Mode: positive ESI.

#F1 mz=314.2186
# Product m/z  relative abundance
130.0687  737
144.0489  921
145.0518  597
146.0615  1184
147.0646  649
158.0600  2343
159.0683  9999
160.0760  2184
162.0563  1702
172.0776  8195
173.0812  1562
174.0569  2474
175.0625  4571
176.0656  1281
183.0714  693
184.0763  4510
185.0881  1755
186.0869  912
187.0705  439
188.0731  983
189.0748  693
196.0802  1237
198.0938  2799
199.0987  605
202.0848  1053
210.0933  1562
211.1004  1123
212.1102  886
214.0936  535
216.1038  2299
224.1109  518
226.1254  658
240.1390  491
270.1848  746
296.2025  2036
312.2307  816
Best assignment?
Reads as calcium adduct ion (CaC17H33NNa+). RT 4.7 min.

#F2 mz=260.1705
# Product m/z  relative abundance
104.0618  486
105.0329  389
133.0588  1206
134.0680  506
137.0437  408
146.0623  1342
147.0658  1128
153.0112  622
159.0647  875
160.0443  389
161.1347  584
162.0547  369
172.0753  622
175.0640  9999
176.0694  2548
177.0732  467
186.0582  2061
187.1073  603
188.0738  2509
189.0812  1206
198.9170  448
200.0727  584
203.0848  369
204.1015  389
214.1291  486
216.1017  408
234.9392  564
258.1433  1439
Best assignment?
Reads as calcium adduct ion (CaC15H26N+). A better scan would help confirm this. RT 4.7 min.

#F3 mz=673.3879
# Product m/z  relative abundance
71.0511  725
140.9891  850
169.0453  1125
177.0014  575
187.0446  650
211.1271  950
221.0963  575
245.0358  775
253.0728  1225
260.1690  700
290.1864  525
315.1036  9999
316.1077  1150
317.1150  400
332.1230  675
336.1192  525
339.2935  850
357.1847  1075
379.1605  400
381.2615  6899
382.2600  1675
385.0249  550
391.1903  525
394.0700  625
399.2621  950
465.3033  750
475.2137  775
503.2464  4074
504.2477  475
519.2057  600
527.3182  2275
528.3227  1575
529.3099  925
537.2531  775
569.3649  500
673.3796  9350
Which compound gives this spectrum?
[M+Na]+ of C32H58O13; a weak lead is Rha-Rha-C10-C10, CCCCCCCC(CC(=O)O)OC(=O)CC(CCCCCCC)OC1OC(C)C(O)C(O)C1OC1OC(C)C(O)C(O)C1O or something close to it. RT 4.7 min.
Peak formulas, by exact mass: 169.0453 C6H10NaO4+; 187.0446 C4H11O8+; 253.0728 C12H13O6+; 391.1903 C16H32NaO9+; 399.2621 C18H39O9+; 465.3033 C23H45O9+; 519.2057 C21H36NaO13+; 527.3182 C26H48NaO9+; 673.3796 C32H58NaO13+ (precursor)
Structure candidates for C32H58O13 [M+Na]+, most likely first: Rha-Rha-C10-C10, CCCCCCCC(CC(=O)O)OC(=O)CC(CCCCCCC)OC1OC(C)C(O)C(O)C1OC1OC(C)C(O)C(O)C1O (63%); CCCCCCCC(CC(=O)O)OC(=O)CC(CCCCCCC)OC1OC(C)C(O)C(OC2OC(C)C(O)C(O)C2O)C1O (6%); CCCCCCCC(CC(=O)O)OC(=O)CC(CCCCCCC)OC1(OC2OC(C)C(O)C(O)C2O)COC(C)C(O)C1O (5%); CCCCCC(C)C(CC(=O)O)OC(=O)CC(OC1OC(C)C(O)C(O)C1OC1OC(C)C(O)C(O)C1O)C(C)CCCCC (4%); something else (22%)

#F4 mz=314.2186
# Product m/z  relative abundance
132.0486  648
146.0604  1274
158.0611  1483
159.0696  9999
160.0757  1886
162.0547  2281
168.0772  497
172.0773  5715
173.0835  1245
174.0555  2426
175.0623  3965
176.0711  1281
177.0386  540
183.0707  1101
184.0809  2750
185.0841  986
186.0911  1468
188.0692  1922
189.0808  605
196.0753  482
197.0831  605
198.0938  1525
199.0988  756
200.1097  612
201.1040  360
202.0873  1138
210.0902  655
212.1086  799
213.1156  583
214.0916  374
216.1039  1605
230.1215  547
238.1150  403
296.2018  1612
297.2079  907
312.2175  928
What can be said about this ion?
Reads as calcium adduct ion (CaC17H33NNa+). RT 4.7 min.

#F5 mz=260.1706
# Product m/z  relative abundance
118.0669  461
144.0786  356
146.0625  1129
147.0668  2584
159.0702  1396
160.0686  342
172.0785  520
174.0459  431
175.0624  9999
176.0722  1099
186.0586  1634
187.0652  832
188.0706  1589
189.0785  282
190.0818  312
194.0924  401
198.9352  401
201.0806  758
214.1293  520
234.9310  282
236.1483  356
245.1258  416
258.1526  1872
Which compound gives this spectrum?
Reads as calcium adduct ion (CaC15H26N+). A better scan would help confirm this. RT 4.7 min.

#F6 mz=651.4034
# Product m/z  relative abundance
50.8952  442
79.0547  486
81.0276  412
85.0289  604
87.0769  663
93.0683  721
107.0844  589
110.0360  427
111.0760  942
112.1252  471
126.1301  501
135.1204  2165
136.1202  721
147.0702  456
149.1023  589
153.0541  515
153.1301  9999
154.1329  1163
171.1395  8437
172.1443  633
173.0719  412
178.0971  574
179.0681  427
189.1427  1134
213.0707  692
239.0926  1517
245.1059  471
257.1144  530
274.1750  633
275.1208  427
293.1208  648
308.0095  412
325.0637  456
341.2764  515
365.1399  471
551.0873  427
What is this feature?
C32H59O13+; most likely C32H58O13 as [M+H]+. No structure assigned. Much of the strong signal is not assigned to this ion. RT 4.7 min.

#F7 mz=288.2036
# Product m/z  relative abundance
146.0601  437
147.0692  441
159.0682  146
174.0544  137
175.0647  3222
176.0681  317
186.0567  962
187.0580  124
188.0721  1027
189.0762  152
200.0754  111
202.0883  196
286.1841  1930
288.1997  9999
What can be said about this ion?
Reads as calcium adduct ion (CaC17H30N+). RT 4.8 min.

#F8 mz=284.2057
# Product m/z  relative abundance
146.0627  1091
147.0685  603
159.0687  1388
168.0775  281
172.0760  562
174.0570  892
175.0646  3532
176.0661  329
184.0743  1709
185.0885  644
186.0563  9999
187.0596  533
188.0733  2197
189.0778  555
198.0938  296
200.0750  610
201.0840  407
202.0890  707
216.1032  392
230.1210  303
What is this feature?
Reads as calcium adduct ion (CaC15H32O2+). A better scan would help confirm this. RT 4.8 min.

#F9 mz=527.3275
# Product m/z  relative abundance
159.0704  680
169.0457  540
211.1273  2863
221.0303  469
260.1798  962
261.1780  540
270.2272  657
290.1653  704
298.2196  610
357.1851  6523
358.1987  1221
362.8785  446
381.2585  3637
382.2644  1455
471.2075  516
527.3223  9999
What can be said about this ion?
Likely Rha-C10-C10, CCCCCCCC(CC(=O)O)OC(=O)CC(CCCCCCC)OC1OC(C)C(O)C(O)C1O or a close isomer (C26H48O9, [M+Na]+). Class: Fatty Acyls. RT 4.8 min.
Peak formulas, by exact mass: 169.0457 C6H10NaO4+; 221.0303 C7H9O8+; 357.1851 C16H30NaO7+; 381.2585 C20H38NaO5+; 527.3223 C26H48NaO9+ (precursor)
Structure candidates for C26H48O9 [M+Na]+, most likely first: Rha-C10-C10, CCCCCCCC(CC(=O)O)OC(=O)CC(CCCCCCC)OC1OC(C)C(O)C(O)C1O (78%); something else (22%)

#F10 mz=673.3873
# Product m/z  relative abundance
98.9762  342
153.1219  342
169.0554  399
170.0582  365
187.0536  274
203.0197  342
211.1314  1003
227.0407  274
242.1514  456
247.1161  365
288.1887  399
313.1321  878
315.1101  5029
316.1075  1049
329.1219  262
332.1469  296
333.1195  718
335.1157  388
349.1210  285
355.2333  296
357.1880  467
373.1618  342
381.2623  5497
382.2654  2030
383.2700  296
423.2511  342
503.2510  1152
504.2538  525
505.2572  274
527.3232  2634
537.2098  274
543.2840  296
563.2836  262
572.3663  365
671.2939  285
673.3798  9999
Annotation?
[M+Na]+ of C32H58O13; a weak lead is Rha-Rha-C10-C10, CCCCCCCC(CC(=O)O)OC(=O)CC(CCCCCCC)OC1OC(C)C(O)C(O)C1OC1OC(C)C(O)C(O)C1O or something close to it. Class: Fatty Acyls. RT 4.8 min.
Peak formulas, by exact mass: 203.0197 C7H7O7+; 227.0407 C6H11O9+; 315.1101 C14H19O8+; 333.1195 C14H21O9+; 355.2333 C16H35O8+; 673.3798 C32H58NaO13+ (precursor)
Structure candidates for C32H58O13 [M+Na]+, most likely first: Rha-Rha-C10-C10, CCCCCCCC(CC(=O)O)OC(=O)CC(CCCCCCC)OC1OC(C)C(O)C(O)C1OC1OC(C)C(O)C(O)C1O (63%); CCCCCCCC(CC(=O)O)OC(=O)CC(CCCCCCC)OC1OC(C)C(O)C(OC2OC(C)C(O)C(O)C2O)C1O (6%); CCCCCCCC(CC(=O)O)OC(=O)CC(CCCCCCC)OC1(OC2OC(C)C(O)C(O)C2O)COC(C)C(O)C1O (5%); CCCCCC(C)C(CC(=O)O)OC(=O)CC(OC1OC(C)C(O)C(O)C1OC1OC(C)C(O)C(O)C1O)C(C)CCCCC (4%); something else (22%)

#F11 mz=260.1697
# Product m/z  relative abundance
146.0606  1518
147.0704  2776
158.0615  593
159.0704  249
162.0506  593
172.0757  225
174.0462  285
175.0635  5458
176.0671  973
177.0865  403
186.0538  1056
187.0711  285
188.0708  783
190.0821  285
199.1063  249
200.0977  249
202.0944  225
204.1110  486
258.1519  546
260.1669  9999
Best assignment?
Reads as calcium adduct ion (CaC15H26N+). A better scan would help confirm this. RT 4.8 min.

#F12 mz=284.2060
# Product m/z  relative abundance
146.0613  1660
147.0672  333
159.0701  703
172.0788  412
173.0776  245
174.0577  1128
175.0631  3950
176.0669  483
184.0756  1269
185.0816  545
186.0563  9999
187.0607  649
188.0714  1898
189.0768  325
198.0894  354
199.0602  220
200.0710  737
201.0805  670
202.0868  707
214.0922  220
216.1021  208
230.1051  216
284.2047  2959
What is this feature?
Reads as calcium adduct ion (CaC15H32O2+). A better scan would help confirm this. RT 4.8 min.

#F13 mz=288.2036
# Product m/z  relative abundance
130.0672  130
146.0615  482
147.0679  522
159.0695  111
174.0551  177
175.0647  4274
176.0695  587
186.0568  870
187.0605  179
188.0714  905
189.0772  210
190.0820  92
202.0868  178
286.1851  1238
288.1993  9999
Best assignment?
Reads as calcium adduct ion (CaC17H30N+). RT 4.8 min.

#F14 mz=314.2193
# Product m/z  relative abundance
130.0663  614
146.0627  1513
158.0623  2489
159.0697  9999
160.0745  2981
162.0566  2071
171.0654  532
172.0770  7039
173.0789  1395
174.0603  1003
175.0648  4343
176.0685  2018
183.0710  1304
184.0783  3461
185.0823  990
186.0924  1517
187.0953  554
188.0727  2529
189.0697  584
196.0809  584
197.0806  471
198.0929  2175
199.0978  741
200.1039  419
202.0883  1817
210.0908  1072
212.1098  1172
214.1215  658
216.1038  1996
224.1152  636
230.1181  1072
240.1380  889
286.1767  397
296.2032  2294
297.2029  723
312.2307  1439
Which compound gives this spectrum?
Reads as calcium adduct ion (CaC17H33NNa+). RT 4.8 min.

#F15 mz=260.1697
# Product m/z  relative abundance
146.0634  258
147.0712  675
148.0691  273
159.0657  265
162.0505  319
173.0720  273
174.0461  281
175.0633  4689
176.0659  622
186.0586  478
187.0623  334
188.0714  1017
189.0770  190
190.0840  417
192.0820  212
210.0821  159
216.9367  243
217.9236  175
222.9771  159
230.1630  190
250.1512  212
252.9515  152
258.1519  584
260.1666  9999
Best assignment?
Reads as calcium adduct ion (CaC15H26N+). A better scan would help confirm this. RT 4.8 min.

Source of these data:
Species: Pseudomonas aeruginosa
MS platform: microTOF LC
Preparation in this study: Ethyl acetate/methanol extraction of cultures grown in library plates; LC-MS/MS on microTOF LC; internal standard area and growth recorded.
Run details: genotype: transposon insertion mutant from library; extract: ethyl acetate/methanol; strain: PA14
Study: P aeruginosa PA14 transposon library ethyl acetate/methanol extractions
Keywords: proteomics
MassIVE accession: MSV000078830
